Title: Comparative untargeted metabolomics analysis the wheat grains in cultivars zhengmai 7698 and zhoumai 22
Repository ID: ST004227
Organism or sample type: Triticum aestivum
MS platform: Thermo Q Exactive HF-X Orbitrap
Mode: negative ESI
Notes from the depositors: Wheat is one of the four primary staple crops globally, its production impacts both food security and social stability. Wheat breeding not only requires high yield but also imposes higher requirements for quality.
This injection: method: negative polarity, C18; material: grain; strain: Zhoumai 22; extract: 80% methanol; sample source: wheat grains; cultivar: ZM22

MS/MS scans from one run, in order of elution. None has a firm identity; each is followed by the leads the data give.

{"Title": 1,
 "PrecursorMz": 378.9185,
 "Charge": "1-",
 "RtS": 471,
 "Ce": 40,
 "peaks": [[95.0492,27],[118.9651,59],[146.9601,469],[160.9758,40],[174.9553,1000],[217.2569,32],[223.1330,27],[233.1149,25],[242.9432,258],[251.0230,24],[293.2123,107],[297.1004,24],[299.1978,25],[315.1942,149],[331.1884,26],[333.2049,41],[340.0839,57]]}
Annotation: Reads as inorganic or metal-containing ion. Confidence 0.80. The spectrum may be mixed.

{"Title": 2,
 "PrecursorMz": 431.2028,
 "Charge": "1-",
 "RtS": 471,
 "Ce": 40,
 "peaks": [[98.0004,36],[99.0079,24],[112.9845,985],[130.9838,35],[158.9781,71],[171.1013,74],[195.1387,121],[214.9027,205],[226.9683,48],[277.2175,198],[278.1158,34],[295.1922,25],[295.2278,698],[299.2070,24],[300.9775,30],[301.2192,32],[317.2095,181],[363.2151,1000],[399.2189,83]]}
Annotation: Reads as magnesium adduct ion (MgC15H36N2O8Cl-). Confidence 0.53.

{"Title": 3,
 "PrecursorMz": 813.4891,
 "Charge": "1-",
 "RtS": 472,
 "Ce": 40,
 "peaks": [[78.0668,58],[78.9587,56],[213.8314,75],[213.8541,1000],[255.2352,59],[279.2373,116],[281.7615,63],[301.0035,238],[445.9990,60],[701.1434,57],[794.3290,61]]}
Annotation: Tentative composition C43H74O12P-. Another ion of the same compound would help confirm this. Some main peaks are unassigned, so the spectrum may be mixed.

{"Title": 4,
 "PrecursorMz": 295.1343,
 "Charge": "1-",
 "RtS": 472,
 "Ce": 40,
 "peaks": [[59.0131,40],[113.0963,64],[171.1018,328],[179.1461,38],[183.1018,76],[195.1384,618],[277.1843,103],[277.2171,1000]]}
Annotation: No annotation. The spectrum may be mixed.

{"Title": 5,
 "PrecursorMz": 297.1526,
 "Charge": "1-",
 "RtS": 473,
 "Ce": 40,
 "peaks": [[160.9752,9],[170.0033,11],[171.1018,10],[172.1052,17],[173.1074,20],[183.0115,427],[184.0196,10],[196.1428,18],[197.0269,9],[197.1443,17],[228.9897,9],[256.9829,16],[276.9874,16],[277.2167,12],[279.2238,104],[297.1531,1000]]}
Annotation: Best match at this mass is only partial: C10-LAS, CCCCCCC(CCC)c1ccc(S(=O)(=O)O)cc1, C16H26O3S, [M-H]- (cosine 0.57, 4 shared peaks). Candidate ion formulas, none certain: C16H25O3S- (score 0.22, explains 36%). The spectrum may be mixed.

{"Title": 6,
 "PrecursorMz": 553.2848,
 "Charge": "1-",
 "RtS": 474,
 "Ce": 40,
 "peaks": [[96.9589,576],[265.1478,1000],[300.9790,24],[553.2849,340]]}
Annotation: Candidate ion formulas, none certain: C23H46N4O7PS- (score 0.27, explains 100%).

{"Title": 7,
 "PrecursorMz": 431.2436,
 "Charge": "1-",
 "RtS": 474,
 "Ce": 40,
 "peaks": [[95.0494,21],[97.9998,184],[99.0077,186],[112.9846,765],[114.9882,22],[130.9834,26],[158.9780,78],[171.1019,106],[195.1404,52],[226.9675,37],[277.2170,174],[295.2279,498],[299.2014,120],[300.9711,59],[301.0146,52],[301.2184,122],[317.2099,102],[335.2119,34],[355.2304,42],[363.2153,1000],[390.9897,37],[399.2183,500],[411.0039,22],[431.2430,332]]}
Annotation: Unknown. The spectrum may be mixed.

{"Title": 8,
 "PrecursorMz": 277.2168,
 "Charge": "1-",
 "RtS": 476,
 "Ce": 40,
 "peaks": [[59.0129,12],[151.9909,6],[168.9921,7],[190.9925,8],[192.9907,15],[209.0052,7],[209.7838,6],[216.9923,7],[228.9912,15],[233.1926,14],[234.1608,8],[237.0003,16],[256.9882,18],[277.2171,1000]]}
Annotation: The ion is C18H29O2-. This scan alone may not settle the call.

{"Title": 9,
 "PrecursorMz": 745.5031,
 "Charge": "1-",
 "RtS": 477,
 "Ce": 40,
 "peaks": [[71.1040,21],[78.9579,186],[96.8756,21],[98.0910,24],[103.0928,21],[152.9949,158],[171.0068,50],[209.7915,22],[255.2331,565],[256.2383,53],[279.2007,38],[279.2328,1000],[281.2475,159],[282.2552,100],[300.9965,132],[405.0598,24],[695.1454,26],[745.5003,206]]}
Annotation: The ion is C40H74O10P-.

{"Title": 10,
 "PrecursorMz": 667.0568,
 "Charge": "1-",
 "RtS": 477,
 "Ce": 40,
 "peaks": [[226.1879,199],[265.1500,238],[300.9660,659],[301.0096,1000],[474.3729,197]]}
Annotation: Tentative composition C30H19O18-. This scan alone may not settle the call. Some main peaks are unassigned, so the spectrum may be mixed.

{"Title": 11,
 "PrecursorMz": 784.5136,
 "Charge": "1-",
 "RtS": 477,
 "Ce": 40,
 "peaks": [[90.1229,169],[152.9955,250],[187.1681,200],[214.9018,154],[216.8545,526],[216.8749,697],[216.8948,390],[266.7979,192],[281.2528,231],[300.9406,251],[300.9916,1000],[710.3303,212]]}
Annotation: Tentative composition C42H75NO10P-. Some main peaks are unassigned, so the spectrum may be mixed.

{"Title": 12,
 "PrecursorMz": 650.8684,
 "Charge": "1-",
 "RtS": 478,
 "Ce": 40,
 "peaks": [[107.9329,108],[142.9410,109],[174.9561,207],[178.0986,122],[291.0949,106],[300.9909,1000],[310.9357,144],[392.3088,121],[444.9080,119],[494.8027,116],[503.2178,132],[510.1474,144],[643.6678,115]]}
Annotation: Reads as inorganic or metal-containing ion. This scan alone may not settle the call. Confidence 0.78.

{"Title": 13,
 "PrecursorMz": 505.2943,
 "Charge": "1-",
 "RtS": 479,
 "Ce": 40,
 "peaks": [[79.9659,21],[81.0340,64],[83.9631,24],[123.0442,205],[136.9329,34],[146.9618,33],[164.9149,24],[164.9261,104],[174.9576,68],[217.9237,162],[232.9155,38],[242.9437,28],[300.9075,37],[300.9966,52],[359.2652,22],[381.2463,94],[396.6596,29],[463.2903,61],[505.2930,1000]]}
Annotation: The ion is C30H42NaO5-. Another ion of the same compound would help confirm this.

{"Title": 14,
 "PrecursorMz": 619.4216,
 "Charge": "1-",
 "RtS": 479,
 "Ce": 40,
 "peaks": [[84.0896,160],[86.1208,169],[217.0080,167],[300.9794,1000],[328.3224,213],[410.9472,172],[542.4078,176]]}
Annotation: Tentative composition C36H59O8-. This scan alone may not settle the call. Some main peaks are unassigned, so the spectrum may be mixed.

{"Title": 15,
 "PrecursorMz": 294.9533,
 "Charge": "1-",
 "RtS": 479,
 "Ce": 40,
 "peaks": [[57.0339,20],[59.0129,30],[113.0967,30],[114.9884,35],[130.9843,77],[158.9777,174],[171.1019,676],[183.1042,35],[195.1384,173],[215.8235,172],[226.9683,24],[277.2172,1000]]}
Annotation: Reads as inorganic or metal-containing ion. This scan alone may not settle the call. Confidence 0.78. The spectrum may be mixed.

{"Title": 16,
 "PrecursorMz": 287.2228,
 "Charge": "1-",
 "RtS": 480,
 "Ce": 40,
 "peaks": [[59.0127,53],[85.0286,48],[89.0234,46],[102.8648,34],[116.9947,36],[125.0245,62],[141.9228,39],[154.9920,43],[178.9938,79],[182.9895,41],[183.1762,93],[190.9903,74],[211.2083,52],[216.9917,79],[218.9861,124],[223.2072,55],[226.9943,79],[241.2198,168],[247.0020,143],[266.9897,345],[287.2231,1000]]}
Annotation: No annotation.

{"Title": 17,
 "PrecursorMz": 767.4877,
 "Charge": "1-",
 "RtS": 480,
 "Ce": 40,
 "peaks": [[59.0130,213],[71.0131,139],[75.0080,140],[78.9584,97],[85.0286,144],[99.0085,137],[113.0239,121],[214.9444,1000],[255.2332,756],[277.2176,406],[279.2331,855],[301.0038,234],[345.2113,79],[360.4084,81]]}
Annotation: Tentative composition C42H72O10P-. The spectrum may be mixed.

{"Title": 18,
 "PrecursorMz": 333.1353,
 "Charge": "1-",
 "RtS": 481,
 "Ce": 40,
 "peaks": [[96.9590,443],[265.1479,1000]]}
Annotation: The ion is C13H26NaO6S-. Another ion of the same compound would help confirm this.

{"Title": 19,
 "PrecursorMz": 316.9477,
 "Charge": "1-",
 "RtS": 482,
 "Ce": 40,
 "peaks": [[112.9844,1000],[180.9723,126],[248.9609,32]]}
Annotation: Reads as salt cluster ion (C5HO6F6Na2-). Confidence 0.95.
